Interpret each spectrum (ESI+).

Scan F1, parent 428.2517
70.0648: 24 <C4H8N+>; 72.0828: 16; 86.0962: 15 <C5H12N+>; 110.0733: 10; 116.0723: 30; 127.0391: 10 <C6H7O3+>; 129.1024: 100 <C6H13N2O+>; 130.1037: 12; 136.0764: 16 <C8H10NO+>; 157.0982: 73 <C7H13N2O2+>; 158.1063: 8; 159.1117: 16; 183.1491: 17 <C10H19N2O+>; 211.1458: 11; 213.1239: 64 <C10H17N2O3+>; 214.1188: 78 <C9H16N3O3+>; 271.0603: 43; 285.1919: 22 <C13H25N4O3+>
Best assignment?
[M+H]+ of C19H33N5O6; a weak lead is CC(C)C(NC(=O)CN)C(=O)NCC(=O)NC(C(=O)N1CCCC1C(=O)O)C(C)C or something close to it. Class: Polypeptides. Observed at 171 s.
Possible structures for C19H33N5O6 [M+H]+ (probability): 59% CC(C)C(NC(=O)CN)C(=O)NCC(=O)NC(C(=O)N1CCCC1C(=O)O)C(C)C; 41% something else

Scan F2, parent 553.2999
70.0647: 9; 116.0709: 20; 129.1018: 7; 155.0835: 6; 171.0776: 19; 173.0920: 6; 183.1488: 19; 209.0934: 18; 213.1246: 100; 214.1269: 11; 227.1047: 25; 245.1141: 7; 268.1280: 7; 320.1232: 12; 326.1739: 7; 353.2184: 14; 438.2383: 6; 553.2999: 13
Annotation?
By mass alone: 173.0920 C7H13N2O3+, 116.0709 C5H10NO2+, 70.0647 C4H8N+. No formula scored well. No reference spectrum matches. Observed at 173 s.

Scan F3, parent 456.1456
114.0370: 37 <C5H8NS+>; 134.0606: 30 <C8H8NO+>; 146.0459: 23 <C5H8NO4+>; 160.0447: 100; 162.0554: 39 <C9H8NO2+>; 185.0564: 31 <C7H9N2O4+>; 187.0532: 48 <C7H11N2O2S+>; 189.0690: 27 <C7H13N2O2S+>; 217.0621: 83; 235.0709: 29 <C11H11N2O4+>; 252.0854: 22 <C16H14NS+>; 255.0461: 29; 275.0825: 24 <C17H11N2O2+>; 279.0981: 27 <C13H15N2O5+>; 321.0910: 45 <C15H17N2O4S+>; 349.0849: 90 <C16H17N2O5S+>; 350.0862: 28; 439.1168: 22 <C19H23N2O8S+ loss of NH3>
Which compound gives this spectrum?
Ion formula probably C19H26N3O8S+. Observed at 177 s.

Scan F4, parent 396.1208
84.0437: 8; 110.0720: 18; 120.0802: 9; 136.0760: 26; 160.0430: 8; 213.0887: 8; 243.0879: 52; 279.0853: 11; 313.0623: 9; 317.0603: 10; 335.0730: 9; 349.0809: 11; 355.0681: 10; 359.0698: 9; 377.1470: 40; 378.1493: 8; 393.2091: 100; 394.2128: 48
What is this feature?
By mass alone: 136.0760 C8H10NO+, 120.0802 C8H10N+. No formula scored well. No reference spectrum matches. Observed at 180 s.

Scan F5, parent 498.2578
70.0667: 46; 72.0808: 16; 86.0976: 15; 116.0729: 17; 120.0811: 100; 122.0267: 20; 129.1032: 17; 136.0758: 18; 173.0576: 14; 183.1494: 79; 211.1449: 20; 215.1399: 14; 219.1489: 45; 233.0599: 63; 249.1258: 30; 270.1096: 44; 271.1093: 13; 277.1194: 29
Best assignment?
By mass alone: 136.0758 C8H10NO+, 120.0811 C8H10N+, 72.0808 C4H10N+. Candidate ion formulas, none certain: C25H37N3NaO6+ (78% of fragment height). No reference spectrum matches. Observed at 181 s.

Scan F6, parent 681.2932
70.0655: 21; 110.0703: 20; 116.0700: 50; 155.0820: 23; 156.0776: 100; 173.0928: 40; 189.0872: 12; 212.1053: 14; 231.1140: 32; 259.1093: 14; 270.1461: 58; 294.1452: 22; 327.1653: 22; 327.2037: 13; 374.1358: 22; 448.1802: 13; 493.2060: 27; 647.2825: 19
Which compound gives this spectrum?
By mass alone: 155.0820 C7H11N2O2+, 116.0700 C5H10NO2+, 70.0655 C4H8N+. No formula scored well. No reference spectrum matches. Observed at 183 s.

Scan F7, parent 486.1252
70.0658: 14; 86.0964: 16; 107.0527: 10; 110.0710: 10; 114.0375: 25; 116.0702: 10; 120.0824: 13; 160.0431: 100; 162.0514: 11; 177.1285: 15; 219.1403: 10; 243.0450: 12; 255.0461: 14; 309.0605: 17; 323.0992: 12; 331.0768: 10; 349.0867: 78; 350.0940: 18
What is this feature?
By mass alone: 116.0702 C5H10NO2+, 110.0710 C5H8N3+, 86.0964 C5H12N+, 70.0658 C4H8N+. No formula scored well. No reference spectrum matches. Observed at 183 s.

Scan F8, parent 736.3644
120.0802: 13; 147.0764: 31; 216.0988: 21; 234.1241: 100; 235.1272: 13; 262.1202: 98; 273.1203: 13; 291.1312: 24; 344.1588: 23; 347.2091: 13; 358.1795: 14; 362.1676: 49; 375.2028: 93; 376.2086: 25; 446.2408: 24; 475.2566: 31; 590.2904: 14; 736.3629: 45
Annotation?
By mass alone: 147.0764 C5H11N2O3+, 120.0802 C8H10N+. No formula scored well. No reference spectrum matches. Observed at 185 s.

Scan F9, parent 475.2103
70.0642: 9; 120.0822: 11; 129.1020: 19 <C6H13N2O+>; 136.0760: 19 <C8H10NO+>; 148.0044: 100 <C2H7NNaO3S+>; 149.9995: 9 <C5H5NNaOS+>; 171.0735: 10 <C5H12N2NaO3+>; 189.0856: 10 <C5H14N2NaO4+>; 199.1445: 18 <C10H19N2O2+>; 279.1360: 11; 286.1406: 24 <C14H22O6+•>; 291.1231: 23; 314.1093: 9; 326.1637: 8 <C13H28NO6S+>; 346.1314: 13; 416.1339: 37 <C16H27NNaO8S+ loss of C3H9N>; 418.7481: 10; 475.2087: 35 <C19H36N2NaO8S+ precursor>
Identity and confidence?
Likely formula C19H36N2O8S ([M+Na]+, ion C19H36N2NaO8S+). Another ion of the same compound would help confirm this. Observed at 188 s.

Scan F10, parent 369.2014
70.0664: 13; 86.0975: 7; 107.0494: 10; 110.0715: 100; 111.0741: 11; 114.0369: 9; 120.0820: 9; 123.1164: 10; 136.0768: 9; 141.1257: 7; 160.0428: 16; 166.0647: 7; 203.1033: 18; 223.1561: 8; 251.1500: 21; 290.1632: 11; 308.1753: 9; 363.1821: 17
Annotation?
By mass alone: 123.1164 C9H15+, 110.0715 C5H8N3+, 107.0494 C7H7O+. No formula scored well. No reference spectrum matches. Observed at 189 s.

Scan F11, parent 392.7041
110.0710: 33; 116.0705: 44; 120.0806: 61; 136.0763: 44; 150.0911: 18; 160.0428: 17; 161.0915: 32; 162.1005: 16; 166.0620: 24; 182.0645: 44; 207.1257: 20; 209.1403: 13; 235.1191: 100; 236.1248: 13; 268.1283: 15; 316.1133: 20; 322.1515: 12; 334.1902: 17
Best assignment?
By mass alone: 161.0915 C6H13N2O3+, 136.0763 C8H10NO+, 120.0806 C8H10N+, 116.0705 C5H10NO2+, 110.0710 C5H8N3+. No formula scored well. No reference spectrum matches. Observed at 191 s.

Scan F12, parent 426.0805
116.0705: 4 <C5H10NO2+>; 120.0812: 25 <C8H10N+>; 136.0765: 30 <C8H10NO+>; 150.0427: 5; 150.0919: 38 <C9H12NO+>; 151.0994: 40 <C9H13NO+•>; 165.0666: 50 <C8H9N2O2+>; 166.0691: 4; 168.1013: 9 <C9H14NO2+>; 182.0641: 100 <C9H12NOS+>; 183.0672: 11; 184.0602: 5 <C8H10NO4+>; 298.1223: 5; 313.1443: 18; 346.1227: 68 <C17H20N3O3S+ loss of SO3>; 347.1248: 10; 348.1212: 6
What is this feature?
Likely formula C17H19N3O6S2 ([M+H]+, ion C17H20N3O6S2+). Observed at 192 s.

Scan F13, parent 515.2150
70.0633: 8; 116.0712: 14 <C5H10NO2+>; 120.0821: 8; 129.1044: 10; 155.0813: 9 <C7H11N2O2+>; 159.0599: 12; 159.0930: 15; 173.0927: 12 <C7H13N2O3+>; 181.0516: 8; 213.1227: 19 <C10H17N2O3+>; 214.0935: 9; 215.1415: 34 <C13H17N3+•>; 271.0612: 100; 272.0649: 26; 313.1190: 10 <C17H17N2O4+>; 351.0204: 38; 352.1493: 33 <C16H22N3O6+>; 515.2120: 27 <C25H31N4O8+ precursor>
Best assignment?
Likely formula C25H30N4O8 ([M+H]+, ion C25H31N4O8+). This scan alone may not settle the call. Observed at 194 s.
Possible structures for C25H30N4O8 [M+H]+ (probability): 12% NC(CC(=O)O)C(=O)NC(Cc1ccccc1)C(=O)NC(CO)C(=O)NC(Cc1ccccc1)C(=O)O (in silico); 4% NC(Cc1ccccc1)C(=O)NC(CC(=O)O)C(=O)NC(CO)C(=O)NC(Cc1ccccc1)C(=O)O (in silico); 84% something else

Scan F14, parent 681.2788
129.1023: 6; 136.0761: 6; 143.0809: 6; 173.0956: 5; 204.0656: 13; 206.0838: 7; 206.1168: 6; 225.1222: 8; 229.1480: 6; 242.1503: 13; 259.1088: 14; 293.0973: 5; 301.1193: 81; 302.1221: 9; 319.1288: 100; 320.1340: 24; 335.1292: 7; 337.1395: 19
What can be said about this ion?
By mass alone: 136.0761 C8H10NO+, 129.1023 C6H13N2O+. No formula scored well. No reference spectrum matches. Observed at 201 s.

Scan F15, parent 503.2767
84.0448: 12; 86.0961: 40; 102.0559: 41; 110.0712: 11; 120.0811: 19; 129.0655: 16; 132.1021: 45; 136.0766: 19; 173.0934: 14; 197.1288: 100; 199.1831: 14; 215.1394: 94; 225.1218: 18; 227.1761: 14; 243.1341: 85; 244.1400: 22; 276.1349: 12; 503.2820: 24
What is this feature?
By mass alone: 136.0766 C8H10NO+, 132.1021 C6H14NO2+, 129.0655 C5H9N2O2+, 120.0811 C8H10N+, 110.0712 C5H8N3+, 86.0961 C5H12N+, 84.0448 C4H6NO+. No formula scored well. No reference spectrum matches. Observed at 203 s.

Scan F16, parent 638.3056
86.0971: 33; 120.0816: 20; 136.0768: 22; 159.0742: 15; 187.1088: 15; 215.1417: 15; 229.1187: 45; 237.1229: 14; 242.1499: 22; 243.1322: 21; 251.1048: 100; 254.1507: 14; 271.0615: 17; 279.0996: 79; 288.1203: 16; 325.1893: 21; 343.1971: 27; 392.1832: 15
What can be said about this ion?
By mass alone: 120.0816 C8H10N+, 86.0971 C5H12N+. No formula scored well. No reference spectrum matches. Observed at 204 s.

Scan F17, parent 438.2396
70.0658: 10 <C4H8N+>; 72.0804: 9 <C4H10N+>; 86.0964: 27 <C5H12N+>; 119.0484: 11; 120.0807: 30 <C8H10N+>; 129.1027: 9 <C6H13N2O+>; 147.0442: 100 <C9H7O2+>; 147.1122: 12 <C6H15N2O2+>; 185.1656: 18 <C10H21N2O+>; 187.0715: 16 <C7H11N2O4+>; 199.1813: 23 <C11H23N2O+>; 204.1020: 77 <C12H14NO2+>; 221.1282: 12 <C12H17N2O2+>; 229.1565: 25; 275.1754: 16 <C16H23N2O2+>; 292.2040: 29 <C18H28O3+•>; 293.2035: 11; 300.1564: 43
Which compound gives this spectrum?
[M+H]+ of C25H31N3O4; best candidate, uncertain: Dicoumaroyl Spermidine, O=C(C=Cc1ccc(O)cc1)NCCCCNCCCNC(=O)C=Cc1ccc(O)cc1. Observed at 205 s.
Possible structures for C25H31N3O4 [M+H]+ (probability): 55% Dicoumaroyl Spermidine, O=C(C=Cc1ccc(O)cc1)NCCCCNCCCNC(=O)C=Cc1ccc(O)cc1; 14% O=C1CC(c2ccc(O)cc2)NCCCN(C(=O)C=Cc2ccc(O)cc2)CCCCN1; 31% something else

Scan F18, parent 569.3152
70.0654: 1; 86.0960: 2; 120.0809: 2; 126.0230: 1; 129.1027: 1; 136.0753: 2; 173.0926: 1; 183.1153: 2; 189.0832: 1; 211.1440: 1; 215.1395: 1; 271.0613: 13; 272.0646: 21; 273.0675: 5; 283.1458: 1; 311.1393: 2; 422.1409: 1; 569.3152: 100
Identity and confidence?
By mass alone: 173.0926 C7H13N2O3+, 129.1027 C6H13N2O+, 120.0809 C8H10N+, 86.0960 C5H12N+, 70.0654 C4H8N+. No formula scored well. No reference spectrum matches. Observed at 207 s.

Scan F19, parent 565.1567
271.0605: 100 <C15H11O5+>; 272.0649: 19; 273.0637: 4
Identity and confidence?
Ion formula probably C26H29O14+. The call may need more than this one scan. Observed at 207 s.

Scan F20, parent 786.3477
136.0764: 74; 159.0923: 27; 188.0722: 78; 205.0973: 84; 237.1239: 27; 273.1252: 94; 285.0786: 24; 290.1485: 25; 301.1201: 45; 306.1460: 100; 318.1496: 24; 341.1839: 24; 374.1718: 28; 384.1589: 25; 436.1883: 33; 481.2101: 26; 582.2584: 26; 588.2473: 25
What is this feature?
By mass alone: 159.0923 C10H11N2+, 136.0764 C8H10NO+. No formula scored well. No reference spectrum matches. Observed at 215 s.

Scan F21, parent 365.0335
120.0807: 7; 137.0452: 4; 229.0860: 7 <C14H13O3+>; 270.0525: 17 <C15H10O5+•>; 285.0767: 100 <C16H13O5+ loss of SO3>; 286.0819: 13
Annotation?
Likely formula C16H12O8S ([M+H]+, ion C16H13O8S+). Observed at 217 s.

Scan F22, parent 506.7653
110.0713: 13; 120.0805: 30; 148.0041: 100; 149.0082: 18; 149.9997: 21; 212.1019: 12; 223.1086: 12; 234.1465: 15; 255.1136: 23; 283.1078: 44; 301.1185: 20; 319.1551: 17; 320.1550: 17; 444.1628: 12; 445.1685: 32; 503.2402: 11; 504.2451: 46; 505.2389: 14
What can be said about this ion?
By mass alone: 120.0805 C8H10N+, 110.0713 C5H8N3+. No formula scored well. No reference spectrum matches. Observed at 222 s.

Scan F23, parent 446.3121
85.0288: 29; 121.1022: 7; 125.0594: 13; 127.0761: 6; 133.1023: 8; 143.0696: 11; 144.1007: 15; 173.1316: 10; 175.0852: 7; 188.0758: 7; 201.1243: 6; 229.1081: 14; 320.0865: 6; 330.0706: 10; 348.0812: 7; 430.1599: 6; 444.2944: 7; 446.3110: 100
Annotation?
Ion formula probably C23H44NO7+. Observed at 226 s.

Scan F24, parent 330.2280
67.0542: 5 <C5H7+>; 85.0300: 7; 109.1012: 100 <C8H13+>; 110.1060: 7; 127.1120: 21 <C8H15O+>; 144.1008: 10; 227.1200: 5; 255.1140: 16; 256.1161: 4; 271.1523: 7; 330.2284: 32 <C17H32NO5+ precursor>
Which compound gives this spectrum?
Ion formula probably C17H32NO5+. This scan alone may not settle the call. Observed at 233 s.

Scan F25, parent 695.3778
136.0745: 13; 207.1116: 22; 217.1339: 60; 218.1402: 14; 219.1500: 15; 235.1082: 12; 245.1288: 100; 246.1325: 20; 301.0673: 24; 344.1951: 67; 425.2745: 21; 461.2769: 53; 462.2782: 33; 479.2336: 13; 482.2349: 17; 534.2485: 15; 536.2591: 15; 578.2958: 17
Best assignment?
No formula scored well. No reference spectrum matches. Observed at 237 s.

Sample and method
Species: Acinonyx jubatus
Mass spectrometer: maXis
Preparation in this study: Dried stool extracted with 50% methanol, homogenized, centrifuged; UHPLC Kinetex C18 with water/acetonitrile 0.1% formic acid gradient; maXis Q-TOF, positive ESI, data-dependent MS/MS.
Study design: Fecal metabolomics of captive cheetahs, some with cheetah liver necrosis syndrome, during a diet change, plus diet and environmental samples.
Treatment: Special Beef diet
Health: healthy
Material: feces
Study: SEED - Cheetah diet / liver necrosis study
Tags: cheetah, liver, diet, food, fecal
